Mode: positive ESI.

Spectrum(id="F1", chargeState="1+", precMz=407.2172, ions=[(57.070, 4, "C4H9+"), (82.029, 4), (121.065, 10, "C8H9O+"), (203.034, 6, "C11H7O4+"), (215.031, 100, "C10H8NaO4+"), (216.036, 7), (221.148, 5), (243.102, 9, "C15H15O3+"), (259.097, 7, "C15H15O4+"), (261.112, 11, "C15H17O4+"), (407.219, 7, "precursor")])
Ion formula probably C24H32NaO4+. Confidence 0.51. tR 665 s.
Possible structures for C24H32O4 [M+Na]+ (probability): 20% 4-farnesyl-3,5-dihydroxy-6-methylphthalide, CC(C)=CCCC(C)=CCCC(C)=CCc1c(O)c(C)c2c(c1O)C(=O)OC2 | 80% something else

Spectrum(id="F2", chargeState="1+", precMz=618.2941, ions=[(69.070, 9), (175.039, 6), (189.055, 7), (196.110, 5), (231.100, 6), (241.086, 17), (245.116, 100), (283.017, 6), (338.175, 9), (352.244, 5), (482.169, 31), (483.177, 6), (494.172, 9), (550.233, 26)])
Mass differences fit C5H8 to 550.233. By mass alone: 69.070 C5H9+. tR 663 s.

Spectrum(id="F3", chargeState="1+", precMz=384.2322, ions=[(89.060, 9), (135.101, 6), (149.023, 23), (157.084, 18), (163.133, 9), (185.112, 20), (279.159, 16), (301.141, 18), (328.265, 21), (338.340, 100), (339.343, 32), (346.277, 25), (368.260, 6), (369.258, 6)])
By mass alone: 163.133 C8H19O3+, 135.101 C6H15O3+, 89.060 C4H9O2+. tR 811 s.

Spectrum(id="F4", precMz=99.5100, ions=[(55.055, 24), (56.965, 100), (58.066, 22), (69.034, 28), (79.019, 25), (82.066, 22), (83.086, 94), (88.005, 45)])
Unknown. tR 855 s.

Spectrum(id="F5", chargeState="1+", precMz=285.1835, ions=[(69.070, 9, "C5H9+"), (161.059, 61, "C10H9O2+"), (162.063, 4), (173.059, 7, "C11H9O2+"), (187.075, 19, "C12H11O2+"), (211.111, 4, "C15H15O+"), (216.114, 6), (217.122, 7, "C14H17O2+"), (228.110, 4), (229.122, 100, "C15H17O2+"), (230.125, 9), (243.137, 4), (285.184, 10, "precursor")])
Likely formula C19H24O2 ([M+H]+, ion C19H25O2+). Confidence 0.88. tR 659 s.
Possible structures for C19H24O2 [M+H]+ (probability): 13% 3-[4-hydroxy-3,5-bis(3-methylbut-2-enyl)phenyl]prop-2-enal, CC(C)=CCc1cc(C=CC=O)cc(CC=C(C)C)c1O | 87% something else

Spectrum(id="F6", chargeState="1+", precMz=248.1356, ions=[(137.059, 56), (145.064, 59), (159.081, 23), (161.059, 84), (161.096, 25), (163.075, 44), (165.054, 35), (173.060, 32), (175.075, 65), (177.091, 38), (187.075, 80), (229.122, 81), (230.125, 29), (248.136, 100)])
Composition C15H19O3+; not identified further. The selected precursor is its M+1 isotope peak. Confidence 0.94. tR 662 s.

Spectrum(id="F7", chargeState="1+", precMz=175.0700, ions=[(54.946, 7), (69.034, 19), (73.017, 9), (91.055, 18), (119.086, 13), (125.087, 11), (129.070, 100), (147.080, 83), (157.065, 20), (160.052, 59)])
By mass alone: 69.034 C4H5O+. tR 661 s.

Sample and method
Organisms in the study include: Bacteria, Fungi
Instrument: Q Exactive Plus
Sample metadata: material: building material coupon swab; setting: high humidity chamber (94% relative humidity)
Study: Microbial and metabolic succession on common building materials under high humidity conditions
Keywords: metabolomics, built environment
Accession: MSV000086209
